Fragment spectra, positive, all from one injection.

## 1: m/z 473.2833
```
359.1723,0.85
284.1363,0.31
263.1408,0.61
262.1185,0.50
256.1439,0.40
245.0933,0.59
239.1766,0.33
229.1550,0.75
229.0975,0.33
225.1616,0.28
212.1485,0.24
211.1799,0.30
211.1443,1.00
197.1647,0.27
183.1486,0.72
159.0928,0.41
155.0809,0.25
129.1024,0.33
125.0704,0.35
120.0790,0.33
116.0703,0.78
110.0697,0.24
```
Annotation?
Low-mass fragments fit 116.0703 C5H10NO2+. Elutes at 306 s.

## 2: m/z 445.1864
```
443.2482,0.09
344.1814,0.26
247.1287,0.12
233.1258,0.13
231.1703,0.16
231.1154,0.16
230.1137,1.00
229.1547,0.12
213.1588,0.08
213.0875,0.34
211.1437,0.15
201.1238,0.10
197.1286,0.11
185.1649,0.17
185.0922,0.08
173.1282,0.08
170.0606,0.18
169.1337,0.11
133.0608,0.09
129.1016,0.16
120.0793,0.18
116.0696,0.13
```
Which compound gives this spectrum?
Low-mass fragments fit 116.0696 C5H10NO2+. Elutes at 263 s.

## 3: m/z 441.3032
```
439.2911,0.14
327.2107,0.09
326.2432,0.06 <C17H32N3O3+ (C5H9NO2 lost)>
326.2076,0.39
324.2280,0.22 <C17H30N3O3+ (C5H11NO2 lost)>
250.1432,0.06 <C14H20NO3+ (C8H21N3O2 lost)>
232.1340,0.08 <C14H18NO2+>
230.1576,0.09
229.1546,0.72 <C11H21N2O3+>
214.1633,0.10
213.1597,0.71 <C11H21N2O2+>
212.1476,0.14
211.1441,1.00 <C11H19N2O2+>
186.1668,0.05
185.1647,0.57 <C10H21N2O+>
184.1527,0.12
183.1490,0.90 <C10H19N2O+>
154.0854,0.05 <C8H12NO2+>
126.0546,0.09 <C6H8NO2+>
117.0732,0.06
116.0696,0.76 <C5H10NO2+>
98.0587,0.12 <C5H8NO+>
```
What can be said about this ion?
Tentative composition C22H41N4O5+. This scan alone may not settle the call. Estimated probability 0.78. Elutes at 314 s.

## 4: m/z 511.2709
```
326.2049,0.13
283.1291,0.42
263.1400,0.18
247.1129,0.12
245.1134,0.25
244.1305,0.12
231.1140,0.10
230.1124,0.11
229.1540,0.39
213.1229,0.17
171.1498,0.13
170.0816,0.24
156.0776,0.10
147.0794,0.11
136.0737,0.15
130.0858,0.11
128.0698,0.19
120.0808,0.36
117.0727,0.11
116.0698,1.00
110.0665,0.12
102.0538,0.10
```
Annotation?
Low-mass fragments fit 116.0698 C5H10NO2+, 102.0538 C4H8NO2+. Elutes at 367 s.

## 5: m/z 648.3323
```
533.2756,0.14 <C30H37N4O5+ (C5H9NO2 lost)>
440.2477,0.12
386.2098,0.17 <C26H28NO2+>
361.1949,0.19
360.1919,1.00
326.2068,0.56
290.1586,0.15
289.1549,0.81
263.1391,0.31
262.1649,0.13
261.1599,0.76
246.1315,0.17
245.1279,0.94 <C14H17N2O2+>
229.1549,0.74
218.1362,0.15
217.1333,0.73 <C13H17N2O+>
212.1036,0.21
183.1493,0.14 <C10H19N2O+>
162.0919,0.69 <C10H12NO+>
120.0811,0.12
116.0700,0.48 <C5H10NO2+>
98.0963,0.12 <C6H12N+>
```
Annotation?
C35H46N5O7+; most likely C35H45N5O7 as [M+H]+. No structure assigned. Estimated probability 0.77. Elutes at 356 s.

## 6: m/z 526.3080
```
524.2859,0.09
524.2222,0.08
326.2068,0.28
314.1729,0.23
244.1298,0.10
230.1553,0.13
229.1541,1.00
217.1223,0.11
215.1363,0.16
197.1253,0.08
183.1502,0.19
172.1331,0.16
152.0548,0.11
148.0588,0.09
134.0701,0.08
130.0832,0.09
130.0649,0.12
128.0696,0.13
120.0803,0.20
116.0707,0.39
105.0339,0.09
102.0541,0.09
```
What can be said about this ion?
Low-mass fragments fit 116.0707 C5H10NO2+, 102.0541 C4H8NO2+. Elutes at 368 s.

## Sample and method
Species: Photorhabdus or Xenorhabdus
Mass spectrometer: impact
Preparation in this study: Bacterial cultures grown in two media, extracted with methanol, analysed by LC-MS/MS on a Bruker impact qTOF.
Material: bacterial culture extract
Extract: methanol
Method: Bruker impact qTOF LC-MS/MS
Project: PhotoXeno Thai screen
